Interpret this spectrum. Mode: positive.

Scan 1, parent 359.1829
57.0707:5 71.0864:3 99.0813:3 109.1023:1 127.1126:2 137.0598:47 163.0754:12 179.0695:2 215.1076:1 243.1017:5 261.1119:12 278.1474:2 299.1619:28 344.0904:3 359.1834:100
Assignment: C19H28NaO5+; most likely C19H28O5 as [M+Na]+. No structure assigned. Confidence 0.81. tR 297 s.
Possible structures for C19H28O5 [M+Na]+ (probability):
0.18 [6]-Gingerol monoacetate, CCCCCC(CC(=O)CCc1ccc(O)c(OC)c1)OC(C)=O
0.09 CCCCCC(CC(=O)CCc1ccc(OC)c(O)c1)OC(C)=O (in silico)
0.73 none of these
Annotated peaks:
m/z 57.0707 C4H9+
m/z 71.0864 C5H11+
m/z 99.0813 C6H11O+
m/z 127.1126 C8H15O+
m/z 163.0754 C10H11O2+
m/z 261.1119 C15H17O4+
m/z 299.1619 C17H24NaO3+
m/z 359.1834 C19H28NaO5+ precursor

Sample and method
Organism listed for the study: Homo sapiens
MS platform: Q Exactive
Extract: methanol-water (1:1)
Method: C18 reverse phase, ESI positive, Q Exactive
Material: food: ginger
Title: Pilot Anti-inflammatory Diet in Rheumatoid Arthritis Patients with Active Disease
